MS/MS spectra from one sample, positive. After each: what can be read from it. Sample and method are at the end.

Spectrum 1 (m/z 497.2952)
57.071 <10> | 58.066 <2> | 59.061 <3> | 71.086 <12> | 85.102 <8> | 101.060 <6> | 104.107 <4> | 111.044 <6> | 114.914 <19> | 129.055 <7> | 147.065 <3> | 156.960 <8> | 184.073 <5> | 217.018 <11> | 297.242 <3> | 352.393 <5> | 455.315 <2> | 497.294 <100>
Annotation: Low-mass fragments fit 111.044 C6H7O2+, 104.107 C5H14NO+, 101.060 C5H9O2+, 85.102 C6H13+, 71.086 C5H11+. Possible markers: 104.107 (choline). Retention 605 s.

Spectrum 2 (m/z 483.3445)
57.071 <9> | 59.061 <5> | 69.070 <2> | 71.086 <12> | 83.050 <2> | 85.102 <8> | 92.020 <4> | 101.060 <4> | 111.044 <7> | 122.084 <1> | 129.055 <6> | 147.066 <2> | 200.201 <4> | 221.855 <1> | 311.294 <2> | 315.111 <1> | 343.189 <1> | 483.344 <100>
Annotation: C29H48NaO4+; most likely C29H48O4 as [M+Na]+. No structure assigned. Class: Benzene and substituted derivatives. This ion alone may not settle the call. (p = 0.87). Retention 605 s.
Assigned peaks: 483.344 = precursor; 343.189 = C19H28NaO4+; 147.066 = C6H11O4+; 129.055 = C6H9O3+; 111.044 = C6H7O2+; 101.060 = C5H9O2+; 85.102 = C6H13+; 83.050 = C5H7O+; 71.086 = C5H11+; 69.070 = C5H9+; 57.071 = C4H9+

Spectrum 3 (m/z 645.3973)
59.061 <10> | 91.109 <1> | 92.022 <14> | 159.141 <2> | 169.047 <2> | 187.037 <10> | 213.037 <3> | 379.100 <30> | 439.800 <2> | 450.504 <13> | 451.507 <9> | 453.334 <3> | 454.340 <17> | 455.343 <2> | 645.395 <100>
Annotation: Low-mass fragments fit 59.061 C2H7N2+. Formula candidates: C33H53N6O7+ 0.09. Retention 606 s.

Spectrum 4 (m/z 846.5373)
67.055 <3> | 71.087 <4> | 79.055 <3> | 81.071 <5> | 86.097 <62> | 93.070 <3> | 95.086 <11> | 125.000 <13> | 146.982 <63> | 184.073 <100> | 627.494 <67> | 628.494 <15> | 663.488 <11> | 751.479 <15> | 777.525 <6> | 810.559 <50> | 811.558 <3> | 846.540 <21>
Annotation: Low-mass fragments fit 95.086 C7H11+, 86.097 C5H12N+, 81.071 C6H9+. Retention 606 s.

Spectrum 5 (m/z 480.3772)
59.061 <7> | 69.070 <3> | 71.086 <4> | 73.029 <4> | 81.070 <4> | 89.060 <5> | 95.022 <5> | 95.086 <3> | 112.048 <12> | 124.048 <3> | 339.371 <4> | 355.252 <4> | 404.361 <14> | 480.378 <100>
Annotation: Low-mass fragments fit 95.086 C7H11+, 89.060 C4H9O2+, 81.070 C6H9+, 71.086 C5H11+, 69.070 C5H9+, 59.061 C2H7N2+. Possible markers: 89.060 (polyethylene glycol unit). Retention 607 s.

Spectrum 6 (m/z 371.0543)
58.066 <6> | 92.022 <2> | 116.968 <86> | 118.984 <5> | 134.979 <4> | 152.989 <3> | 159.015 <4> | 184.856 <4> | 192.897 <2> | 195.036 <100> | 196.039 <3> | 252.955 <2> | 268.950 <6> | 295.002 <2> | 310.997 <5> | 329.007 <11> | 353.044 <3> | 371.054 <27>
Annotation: Likely metal adduct ion. (p = 0.78). Retention 607 s.

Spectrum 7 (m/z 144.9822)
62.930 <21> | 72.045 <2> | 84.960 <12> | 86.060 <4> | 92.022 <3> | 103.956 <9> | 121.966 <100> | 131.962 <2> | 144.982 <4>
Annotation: Likely inorganic or metal-containing ion. (p = 0.80). Retention 607 s.

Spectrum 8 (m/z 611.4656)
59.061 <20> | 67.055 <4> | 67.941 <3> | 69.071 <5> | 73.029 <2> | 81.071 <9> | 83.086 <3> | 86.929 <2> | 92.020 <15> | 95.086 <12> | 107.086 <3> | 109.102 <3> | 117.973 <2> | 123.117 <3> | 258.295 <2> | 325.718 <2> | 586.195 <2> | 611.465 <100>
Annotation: Best ion formula, uncertain: C37H64NaO5+. This ion alone may not settle the call. (p = 0.71). Retention 608 s.
Assigned peaks: 611.465 = precursor; 123.117 = C9H15+; 109.102 = C8H13+; 107.086 = C8H11+; 95.086 = C7H11+; 83.086 = C6H11+; 81.071 = C6H9+; 73.029 = C3H5O2+; 69.071 = C5H9+; 67.055 = C5H7+

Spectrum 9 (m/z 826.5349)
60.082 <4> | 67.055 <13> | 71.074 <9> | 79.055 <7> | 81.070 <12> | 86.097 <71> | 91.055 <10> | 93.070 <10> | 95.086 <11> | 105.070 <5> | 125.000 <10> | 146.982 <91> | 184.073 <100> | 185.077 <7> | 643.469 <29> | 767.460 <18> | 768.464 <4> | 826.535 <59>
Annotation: Best ion formula, uncertain: C46H78NNaO8P+. (p = 0.84). Retention 608 s.
Assigned peaks: 826.535 = precursor; 643.469 = C34H69NaO7P+; 146.982 = C2H5NaO4P+; 105.070 = C8H9+; 95.086 = C7H11+; 93.070 = C7H9+; 91.055 = C7H7+; 86.097 = C5H12N+; 81.070 = C6H9+; 79.055 = C6H7+; 67.055 = C5H7+

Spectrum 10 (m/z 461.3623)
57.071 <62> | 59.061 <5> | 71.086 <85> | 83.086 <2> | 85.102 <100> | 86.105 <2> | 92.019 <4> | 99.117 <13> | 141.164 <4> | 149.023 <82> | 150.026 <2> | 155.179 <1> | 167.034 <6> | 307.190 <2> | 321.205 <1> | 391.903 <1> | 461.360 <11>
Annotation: [M+H]+ of C29H48O4; a weak lead is CC(C)CCCCCCCCOC(=O)c1ccccc1C(=O)OCCCCCCCC(C)C or something close to it. (p = 0.51). Retention 610 s.
Chance of each structure for C29H48O4 [M+H]+: 16% CC(C)CCCCCCCCOC(=O)c1ccccc1C(=O)OCCCCCCCC(C)C; 8% 1-O-decyl 2-O-undecyl benzene-1,2-dicarboxylate, CCCCCCCCCCCOC(=O)c1ccccc1C(=O)OCCCCCCCCCC; 5% CC(C)CCCCCCCCCCOC(=O)c1ccccc1C(=O)OCCCCCC(C)C; 4% 1-O-decyl 2-O-(9-methyldecyl) benzene-1,2-dicarboxylate, CCCCCCCCCCOC(=O)c1ccccc1C(=O)OCCCCCCCCC(C)C; 3% 2-O-(8-methylnonyl) 1-O-undecyl benzene-1,2-dicarboxylate, CCCCCCCCCCCOC(=O)c1ccccc1C(=O)OCCCCCCCC(C)C; 64% not listed
Assigned peaks: 461.360 = precursor; 167.034 = C8H7O4+; 149.023 = C8H5O3+; 99.117 = C7H15+; 85.102 = C6H13+; 71.086 = C5H11+; 57.071 = C4H9+

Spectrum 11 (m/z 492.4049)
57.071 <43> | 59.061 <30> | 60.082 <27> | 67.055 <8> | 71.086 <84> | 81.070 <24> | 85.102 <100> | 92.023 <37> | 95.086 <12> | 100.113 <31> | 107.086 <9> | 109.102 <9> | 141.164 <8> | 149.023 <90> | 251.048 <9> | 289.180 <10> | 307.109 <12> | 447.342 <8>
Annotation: Best ion formula, uncertain: C30H54NO4+. (p = 0.82). Retention 610 s.
Assigned peaks: 149.023 = C8H5O3+; 141.164 = C10H21+; 109.102 = C8H13+; 107.086 = C8H11+; 95.086 = C7H11+; 85.102 = C6H13+; 81.070 = C6H9+; 71.086 = C5H11+; 67.055 = C5H7+; 57.071 = C4H9+

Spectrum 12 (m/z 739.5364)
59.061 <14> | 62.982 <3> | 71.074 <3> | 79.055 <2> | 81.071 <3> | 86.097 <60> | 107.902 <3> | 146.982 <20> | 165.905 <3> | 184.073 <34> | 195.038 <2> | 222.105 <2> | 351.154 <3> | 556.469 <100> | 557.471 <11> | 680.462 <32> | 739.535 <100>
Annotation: Ion formula C39H77N2NaO7P+; adduct and structure open. Retention 610 s.

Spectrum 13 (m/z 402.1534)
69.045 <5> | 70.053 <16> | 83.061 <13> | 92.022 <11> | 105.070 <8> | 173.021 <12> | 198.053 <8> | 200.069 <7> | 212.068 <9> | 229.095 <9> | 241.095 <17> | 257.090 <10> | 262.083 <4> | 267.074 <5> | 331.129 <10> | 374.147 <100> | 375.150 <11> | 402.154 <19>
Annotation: Low-mass fragments fit 105.070 C8H9+, 83.061 C4H7N2+. Retention 611 s.

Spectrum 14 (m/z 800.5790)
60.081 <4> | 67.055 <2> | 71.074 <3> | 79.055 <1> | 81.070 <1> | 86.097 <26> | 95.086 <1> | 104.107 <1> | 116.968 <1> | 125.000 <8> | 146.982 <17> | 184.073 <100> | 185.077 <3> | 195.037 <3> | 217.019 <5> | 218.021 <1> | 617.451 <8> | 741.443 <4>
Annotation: Best ion formula, uncertain: C44H83NO9P+. (p = 0.88). Retention 612 s.
Assigned peaks: 184.073 = C5H15NO4P+; 125.000 = C2H6O4P+; 86.097 = C5H12N+; 60.081 = C3H10N+

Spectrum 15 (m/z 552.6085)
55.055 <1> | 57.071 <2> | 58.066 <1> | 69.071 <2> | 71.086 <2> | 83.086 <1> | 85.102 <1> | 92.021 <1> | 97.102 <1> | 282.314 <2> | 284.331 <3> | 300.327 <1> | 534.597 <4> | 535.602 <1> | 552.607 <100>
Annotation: C37H78NO+; most likely C37H77NO as [M+H]+. No structure assigned. (p = 0.86). Retention 612 s.
Chance of each structure for C37H77NO [M+H]+: 12% CCCCCCCCCCCCCCCCCCN(C)CC(O)CCCCCCCCCCCCCCCC (in silico); 88% not listed
Assigned peaks: 552.607 = precursor; 534.597 = C37H76N+; 300.327 = C19H42NO+; 97.102 = C7H13+; 85.102 = C6H13+; 83.086 = C6H11+; 71.086 = C5H11+; 69.071 = C5H9+; 58.066 = C3H8N+; 57.071 = C4H9+; 55.055 = C4H7+

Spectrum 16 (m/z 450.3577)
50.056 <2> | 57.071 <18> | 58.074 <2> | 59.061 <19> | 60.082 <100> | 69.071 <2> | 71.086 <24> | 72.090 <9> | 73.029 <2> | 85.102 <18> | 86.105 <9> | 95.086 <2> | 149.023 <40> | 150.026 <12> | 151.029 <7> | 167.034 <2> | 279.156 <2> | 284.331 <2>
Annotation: Best ion formula, uncertain: C27H48NO4+. This ion alone may not settle the call. (p = 0.83). Retention 612 s.
Assigned peaks: 149.023 = C8H5O3+; 85.102 = C6H13+; 71.086 = C5H11+; 57.071 = C4H9+

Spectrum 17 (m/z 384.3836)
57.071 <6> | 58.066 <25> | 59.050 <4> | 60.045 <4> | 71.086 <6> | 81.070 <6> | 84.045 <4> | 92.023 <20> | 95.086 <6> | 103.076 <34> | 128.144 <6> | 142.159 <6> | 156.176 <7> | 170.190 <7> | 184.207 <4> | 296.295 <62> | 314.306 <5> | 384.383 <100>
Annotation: Ion formula C24H50NO2+; adduct and structure open. Retention 613 s.

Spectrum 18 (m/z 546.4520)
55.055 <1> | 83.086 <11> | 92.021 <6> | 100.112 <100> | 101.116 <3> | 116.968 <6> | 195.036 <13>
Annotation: Formula candidates: C34H60NO4+ 0.61. Assuming C34H60NO4+: peaks explained: 100.112 C6H14N+, 83.086 C6H11+. Retention 615 s.

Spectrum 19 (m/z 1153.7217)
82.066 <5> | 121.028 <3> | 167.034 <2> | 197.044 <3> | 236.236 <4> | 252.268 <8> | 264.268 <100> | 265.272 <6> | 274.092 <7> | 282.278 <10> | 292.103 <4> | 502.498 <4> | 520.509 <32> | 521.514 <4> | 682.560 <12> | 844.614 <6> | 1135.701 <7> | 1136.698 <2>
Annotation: Ion formula C57H105N2O21+; adduct and structure open. Retention 616 s.

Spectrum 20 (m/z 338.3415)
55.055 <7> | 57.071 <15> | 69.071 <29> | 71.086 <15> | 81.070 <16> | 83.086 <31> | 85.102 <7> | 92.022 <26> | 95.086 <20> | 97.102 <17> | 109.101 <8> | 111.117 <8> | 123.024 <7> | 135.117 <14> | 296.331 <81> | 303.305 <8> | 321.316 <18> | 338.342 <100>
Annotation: C22H44NO+; most likely C22H43NO as [M+H]+. No structure assigned. (p = 0.75). Retention 618 s.
Assigned peaks: 338.342 = precursor; 321.316 = C22H41O+; 303.305 = C22H39+; 296.331 = C20H42N+; 135.117 = C10H15+; 111.117 = C8H15+; 109.101 = C8H13+; 97.102 = C7H13+; 95.086 = C7H11+; 85.102 = C6H13+; 83.086 = C6H11+; 81.070 = C6H9+; 71.086 = C5H11+; 69.071 = C5H9+; 57.071 = C4H9+; 55.055 = C4H7+

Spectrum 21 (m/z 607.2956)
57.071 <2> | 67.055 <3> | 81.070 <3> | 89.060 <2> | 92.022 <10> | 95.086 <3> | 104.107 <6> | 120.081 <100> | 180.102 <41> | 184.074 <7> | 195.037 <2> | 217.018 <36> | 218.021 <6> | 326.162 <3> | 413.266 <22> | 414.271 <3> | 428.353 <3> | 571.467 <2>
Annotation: Low-mass fragments fit 120.081 C8H10N+, 104.107 C5H14NO+. Possible markers: 120.081 (phenylalanine immonium). Retention 619 s.

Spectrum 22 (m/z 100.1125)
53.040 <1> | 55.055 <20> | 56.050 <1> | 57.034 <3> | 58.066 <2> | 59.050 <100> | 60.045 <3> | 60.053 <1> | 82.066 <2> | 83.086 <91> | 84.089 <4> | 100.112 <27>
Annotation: Ion formula C6H14N+; adduct and structure open. (p = 0.97). Retention 620 s.
Assigned peaks: 100.112 = precursor; 83.086 = C6H11+; 55.055 = C4H7+

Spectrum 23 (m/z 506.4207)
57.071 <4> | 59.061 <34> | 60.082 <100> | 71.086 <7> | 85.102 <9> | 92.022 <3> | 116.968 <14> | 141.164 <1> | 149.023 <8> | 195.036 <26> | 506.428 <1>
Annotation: Best ion formula, uncertain: C31H56NO4+. The call may need more than this one scan. (p = 0.51). Retention 620 s.
Assigned peaks: 506.428 = precursor; 149.023 = C8H5O3+; 85.102 = C6H13+; 71.086 = C5H11+; 57.071 = C4H9+

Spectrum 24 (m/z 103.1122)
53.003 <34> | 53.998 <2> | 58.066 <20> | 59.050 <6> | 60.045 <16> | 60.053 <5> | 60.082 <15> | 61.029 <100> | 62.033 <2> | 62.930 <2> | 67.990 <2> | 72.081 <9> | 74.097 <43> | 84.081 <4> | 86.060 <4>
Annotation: Low-mass fragments fit 74.097 C4H12N+, 72.081 C4H10N+, 59.050 C3H7O+. Retention 620 s.

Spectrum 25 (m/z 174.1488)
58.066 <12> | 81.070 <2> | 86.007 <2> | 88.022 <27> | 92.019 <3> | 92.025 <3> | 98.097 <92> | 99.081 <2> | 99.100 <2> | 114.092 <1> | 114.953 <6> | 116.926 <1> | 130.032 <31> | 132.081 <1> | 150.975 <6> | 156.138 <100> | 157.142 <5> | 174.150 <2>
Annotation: Ion formula C9H20NO2+; adduct and structure open. (p = 1.00). Retention 623 s.
Chance of each structure for C9H21NO3 [M+H-H2O]+: 30% Triisopropanolamine, CC(O)CN(CC(C)O)CC(C)O; 70% not listed
Assigned peaks: 174.150 = precursor; 156.138 = C9H18NO+; 98.097 = C6H12N+; 58.066 = C3H8N+

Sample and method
Species: Homo sapiens
Instrument: Q-Exactive MS
Study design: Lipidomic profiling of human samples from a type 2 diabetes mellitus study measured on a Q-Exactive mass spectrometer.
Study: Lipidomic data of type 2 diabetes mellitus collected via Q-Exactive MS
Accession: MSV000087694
